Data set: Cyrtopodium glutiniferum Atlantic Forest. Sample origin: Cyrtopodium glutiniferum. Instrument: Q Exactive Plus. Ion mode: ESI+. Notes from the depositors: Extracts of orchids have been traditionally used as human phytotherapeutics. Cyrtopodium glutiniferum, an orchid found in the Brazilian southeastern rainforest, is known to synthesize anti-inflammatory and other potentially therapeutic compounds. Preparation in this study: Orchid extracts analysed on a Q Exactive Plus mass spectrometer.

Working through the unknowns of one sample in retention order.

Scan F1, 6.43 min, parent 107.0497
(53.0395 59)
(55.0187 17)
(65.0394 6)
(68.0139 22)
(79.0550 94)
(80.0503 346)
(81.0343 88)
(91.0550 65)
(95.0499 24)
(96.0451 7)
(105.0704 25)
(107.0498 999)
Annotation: Composition C7H7O+; not identified further.

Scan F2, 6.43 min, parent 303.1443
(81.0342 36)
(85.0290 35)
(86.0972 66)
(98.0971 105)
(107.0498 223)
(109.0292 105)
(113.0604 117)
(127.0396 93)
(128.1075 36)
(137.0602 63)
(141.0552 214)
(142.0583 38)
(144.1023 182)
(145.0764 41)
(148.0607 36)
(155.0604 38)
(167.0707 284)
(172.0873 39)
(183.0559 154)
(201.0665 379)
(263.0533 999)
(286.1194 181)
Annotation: Losses from the precursor: NH3 to 286.1194. Fragments with one fitting formula: 144.1023 C7H14NO2+, 141.0552 C7H9O3+, 127.0396 C6H7O3+, 113.0604 C6H9O2+, 109.0292 C6H5O2+, 107.0498 C7H7O+, 98.0971 C6H12N+, 86.0972 C5H12N+. No confident formula. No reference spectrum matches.

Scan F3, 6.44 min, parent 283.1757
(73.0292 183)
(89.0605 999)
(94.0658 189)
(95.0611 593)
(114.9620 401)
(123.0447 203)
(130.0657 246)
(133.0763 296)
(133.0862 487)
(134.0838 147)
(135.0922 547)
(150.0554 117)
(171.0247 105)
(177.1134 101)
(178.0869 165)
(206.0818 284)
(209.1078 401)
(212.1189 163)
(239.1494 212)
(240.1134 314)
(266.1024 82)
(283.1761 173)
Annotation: [M+H]+ of C12H26O7; a weak lead is Hexaethylene glycol, OCCOCCOCCOCCOCCOCCO or something close to it. Some main peaks are unassigned, so the spectrum may be mixed.

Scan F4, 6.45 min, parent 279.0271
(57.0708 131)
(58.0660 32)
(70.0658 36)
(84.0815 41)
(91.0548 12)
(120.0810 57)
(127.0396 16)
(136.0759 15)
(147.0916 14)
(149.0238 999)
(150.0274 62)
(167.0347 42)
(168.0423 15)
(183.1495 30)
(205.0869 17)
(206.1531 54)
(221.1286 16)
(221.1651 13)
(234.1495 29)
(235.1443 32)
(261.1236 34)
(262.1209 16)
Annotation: Likely formula C11H12O6 ([M+K]+, ion C11H12KO6+). Confidence 0.86.
Structure candidates for C11H12O6 [M+K]+, most likely first: 2-(1,3-dihydroxypropan-2-yloxycarbonyl)benzoic acid, O=C(O)c1ccccc1C(=O)OC(CO)CO, p=0.14; 2-(2,3-dihydroxypropoxycarbonyl)benzoic acid, O=C(O)c1ccccc1C(=O)OCC(O)CO, p=0.05; 4-(2,3-dihydroxypropoxycarbonyl)benzoic acid, O=C(O)c1ccc(C(=O)OCC(O)CO)cc1, p=0.04; other, p=0.77
Fragment ions: 57.0708 C4H9+; 149.0238 C8H5O3+; 167.0347 C8H7O4+

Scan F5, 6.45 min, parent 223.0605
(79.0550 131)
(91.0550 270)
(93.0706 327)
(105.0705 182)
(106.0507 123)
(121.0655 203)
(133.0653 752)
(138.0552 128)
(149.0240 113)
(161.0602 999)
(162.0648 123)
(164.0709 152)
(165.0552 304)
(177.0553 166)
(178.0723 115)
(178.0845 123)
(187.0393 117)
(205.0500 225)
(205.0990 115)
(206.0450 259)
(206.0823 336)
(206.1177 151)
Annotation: Likely formula C11H10O5 ([M+H]+, ion C11H11O5+). Confidence 0.77.
Fragment ions: 79.0550 C6H7+; 91.0550 C7H7+; 93.0706 C7H9+; 105.0705 C8H9+; 121.0655 C8H9O+; 133.0653 C9H9O+ (loss of C2H2O4); 149.0240 C8H5O3+ (loss of C3H6O2); 161.0602 C10H9O2+ (loss of CH2O3); 165.0552 C9H9O3+ (loss of C2H2O2); 177.0553 C10H9O3+ (loss of CH2O2); 187.0393 C11H7O3+ (loss of 2 H2O); 205.0500 C11H9O4+ (loss of H2O)

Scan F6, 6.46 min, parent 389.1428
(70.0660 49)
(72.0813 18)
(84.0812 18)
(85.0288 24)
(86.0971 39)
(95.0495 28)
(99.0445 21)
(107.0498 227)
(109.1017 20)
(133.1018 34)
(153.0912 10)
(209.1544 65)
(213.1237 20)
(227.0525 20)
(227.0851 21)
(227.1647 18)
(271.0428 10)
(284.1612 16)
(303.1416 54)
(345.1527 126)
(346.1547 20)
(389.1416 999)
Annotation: Fragments with one fitting formula: 133.1018 C10H13+, 109.1017 C8H13+, 107.0498 C7H7O+, 99.0445 C5H7O2+, 95.0495 C6H7O+, 86.0971 C5H12N+, 85.0288 C4H5O2+, 84.0812 C5H10N+, 72.0813 C4H10N+. Often a marker: 86.0971 (leucine or isoleucine immonium); isomers are possible. No confident formula. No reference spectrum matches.

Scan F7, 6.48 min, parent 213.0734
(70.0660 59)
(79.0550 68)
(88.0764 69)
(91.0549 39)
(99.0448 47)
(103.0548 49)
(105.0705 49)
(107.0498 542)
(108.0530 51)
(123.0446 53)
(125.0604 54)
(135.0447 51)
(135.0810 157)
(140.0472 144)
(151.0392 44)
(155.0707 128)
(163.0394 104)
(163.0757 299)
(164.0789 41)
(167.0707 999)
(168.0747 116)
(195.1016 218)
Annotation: Ion formula probably C8H14NaO5+. Another ion of the same compound would help confirm this.

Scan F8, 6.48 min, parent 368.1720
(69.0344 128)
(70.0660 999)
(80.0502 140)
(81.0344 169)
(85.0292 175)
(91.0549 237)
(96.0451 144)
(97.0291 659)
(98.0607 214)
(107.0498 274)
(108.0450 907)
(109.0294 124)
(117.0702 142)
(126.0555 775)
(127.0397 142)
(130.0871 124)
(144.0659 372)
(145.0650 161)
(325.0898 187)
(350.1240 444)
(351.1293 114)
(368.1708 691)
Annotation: Fragments with one fitting formula: 144.0659 C6H10NO3+, 130.0871 C6H12NO2+, 127.0397 C6H7O3+, 126.0555 C6H8NO2+, 117.0702 C9H9+, 109.0294 C6H5O2+, 108.0450 C6H6NO+, 107.0498 C7H7O+, 98.0607 C5H8NO+, 97.0291 C5H5O2+, 96.0451 C5H6NO+, 91.0549 C7H7+, 85.0292 C4H5O2+, 80.0502 C5H6N+. Often a marker: 91.0549 (benzyl or tropylium); isomers are possible. No confident formula. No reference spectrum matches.

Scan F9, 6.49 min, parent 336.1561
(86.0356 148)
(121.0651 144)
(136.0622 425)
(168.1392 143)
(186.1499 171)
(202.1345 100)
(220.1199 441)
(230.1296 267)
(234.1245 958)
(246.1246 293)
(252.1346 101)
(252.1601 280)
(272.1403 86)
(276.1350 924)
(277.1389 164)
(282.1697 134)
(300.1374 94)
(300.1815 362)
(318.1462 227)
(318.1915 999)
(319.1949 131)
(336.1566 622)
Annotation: Losses from the precursor: H2O to 318.1462, HCl to 300.1815, C2H4O2 to 276.1350. Fragments with one fitting formula: 168.1392 C10H18NO+, 136.0622 C5H6N5+, 121.0651 C8H9O+. Often a marker: 136.0622 (protonated adenine); isomers are possible. No confident formula. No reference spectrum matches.

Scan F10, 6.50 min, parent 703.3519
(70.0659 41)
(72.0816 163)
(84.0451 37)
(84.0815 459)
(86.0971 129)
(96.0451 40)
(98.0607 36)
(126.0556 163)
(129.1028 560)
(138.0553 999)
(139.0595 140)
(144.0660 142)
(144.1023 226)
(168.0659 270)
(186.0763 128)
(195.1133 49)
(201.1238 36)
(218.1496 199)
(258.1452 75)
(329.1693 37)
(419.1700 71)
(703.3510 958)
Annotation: Ion formula probably C30H51N6O13+. Confidence 0.65.
Fragment ions: 70.0659 C4H8N+; 72.0816 C4H10N+; 84.0815 C5H10N+; 86.0971 C5H12N+; 126.0556 C6H8NO2+; 129.1028 C6H13N2O+; 138.0553 C7H8NO2+; 144.0660 C6H10NO3+; 144.1023 C7H14NO2+; 168.0659 C8H10NO3+; 186.0763 C8H12NO4+; 195.1133 C10H15N2O2+; 703.3510 precursor

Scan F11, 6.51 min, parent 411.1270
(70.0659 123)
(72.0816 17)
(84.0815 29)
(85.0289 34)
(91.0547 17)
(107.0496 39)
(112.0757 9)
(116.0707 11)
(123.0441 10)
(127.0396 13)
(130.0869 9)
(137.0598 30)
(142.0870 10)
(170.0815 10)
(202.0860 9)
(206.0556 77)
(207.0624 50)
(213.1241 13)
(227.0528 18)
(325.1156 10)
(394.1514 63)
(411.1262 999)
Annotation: Fragments with one fitting formula: 142.0870 C7H12NO2+, 130.0869 C6H12NO2+, 127.0396 C6H7O3+, 107.0496 C7H7O+, 91.0547 C7H7+, 85.0289 C4H5O2+, 84.0815 C5H10N+, 72.0816 C4H10N+, 70.0659 C4H8N+. Often a marker: 84.0815 (lysine or pipecolate immonium), 70.0659 (proline immonium); isomers are possible. No confident formula. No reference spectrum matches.

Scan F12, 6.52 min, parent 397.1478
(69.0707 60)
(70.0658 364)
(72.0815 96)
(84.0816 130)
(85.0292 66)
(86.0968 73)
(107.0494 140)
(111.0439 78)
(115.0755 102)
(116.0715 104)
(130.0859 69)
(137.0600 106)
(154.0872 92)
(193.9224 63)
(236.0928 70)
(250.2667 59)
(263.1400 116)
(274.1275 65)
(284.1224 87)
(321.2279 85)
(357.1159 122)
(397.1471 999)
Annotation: Fragments with one fitting formula: 154.0872 C8H12NO2+, 116.0715 C5H10NO2+, 107.0494 C7H7O+, 86.0968 C5H12N+, 85.0292 C4H5O2+, 84.0816 C5H10N+, 72.0815 C4H10N+, 70.0658 C4H8N+, 69.0707 C5H9+. Often a marker: 86.0968 (leucine or isoleucine immonium), 84.0816 (lysine or pipecolate immonium), 70.0658 (proline immonium); isomers are possible. No confident formula. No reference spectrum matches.

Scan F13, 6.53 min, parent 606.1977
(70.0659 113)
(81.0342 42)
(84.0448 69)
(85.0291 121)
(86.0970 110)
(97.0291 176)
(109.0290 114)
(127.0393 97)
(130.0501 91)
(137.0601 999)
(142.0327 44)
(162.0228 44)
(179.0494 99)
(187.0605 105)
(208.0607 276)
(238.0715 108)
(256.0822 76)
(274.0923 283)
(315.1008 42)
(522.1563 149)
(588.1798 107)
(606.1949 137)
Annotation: Ion formula probably C24H36N3O13S+. Confidence 0.59.
Fragment ions: 70.0659 C4H8N+; 81.0342 C5H5O+; 84.0448 C4H6NO+; 85.0291 C4H5O2+; 86.0970 C5H12N+; 97.0291 C5H5O2+; 109.0290 C6H5O2+; 127.0393 C6H7O3+; 130.0501 C5H8NO3+; 137.0601 C8H9O2+; 142.0327 C6H8NOS+; 162.0228 C5H8NO3S+; 187.0605 C8H11O5+; 208.0607 C10H10NO4+; 238.0715 C11H12NO5+; 256.0822 C11H14NO6+; 522.1563 C23H28N3O9S+ (loss of CH8O4); 606.1949 precursor

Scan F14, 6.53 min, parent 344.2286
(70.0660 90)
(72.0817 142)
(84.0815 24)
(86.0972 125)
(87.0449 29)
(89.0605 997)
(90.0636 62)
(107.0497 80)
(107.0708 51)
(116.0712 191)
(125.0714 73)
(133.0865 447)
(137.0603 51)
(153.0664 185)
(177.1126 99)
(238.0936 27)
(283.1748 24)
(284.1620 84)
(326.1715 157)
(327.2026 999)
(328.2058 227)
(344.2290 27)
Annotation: [M+NH4]+ of C14H30O8; best candidate, uncertain: heptaethylene glycol, OCCOCCOCCOCCOCCOCCOCCO. Confidence 0.65.
Structure candidates for C14H30O8 [M+NH4]+, most likely first: heptaethylene glycol, OCCOCCOCCOCCOCCOCCOCCO, p=0.65; other, p=0.35
Fragment ions: 89.0605 C4H9O2+; 107.0497 C7H7O+; 107.0708 C4H11O3+; 133.0865 C6H13O3+; 137.0603 C8H9O2+; 177.1126 C8H17O4+; 327.2026 C14H31O8+ (loss of NH3); 344.2290 precursor

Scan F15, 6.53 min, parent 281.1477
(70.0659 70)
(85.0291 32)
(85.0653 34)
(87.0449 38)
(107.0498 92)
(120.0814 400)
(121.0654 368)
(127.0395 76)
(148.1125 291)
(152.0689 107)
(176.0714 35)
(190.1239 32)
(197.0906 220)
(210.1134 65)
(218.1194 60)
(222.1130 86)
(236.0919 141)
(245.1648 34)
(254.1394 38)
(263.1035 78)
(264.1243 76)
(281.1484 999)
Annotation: Ion formula probably C12H22N2NaO4+. Confidence 0.65.
Fragment ions: 70.0659 C4H8N+; 85.0291 C4H5O2+; 85.0653 C5H9O+; 87.0449 C4H7O2+; 107.0498 C7H7O+; 120.0814 C8H10N+; 121.0654 C8H9O+; 127.0395 C6H7O3+; 148.1125 C10H14N+; 152.0689 C6H11NNaO2+; 176.0714 C10H10NO2+; 190.1239 C12H16NO+ (loss of H6NNaO3); 197.0906 C7H14N2NaO3+ (loss of C5H8O); 210.1134 C11H16NO3+ (loss of CH6NNaO); 222.1130 C12H16NO3+ (loss of H6NNaO); 281.1484 precursor
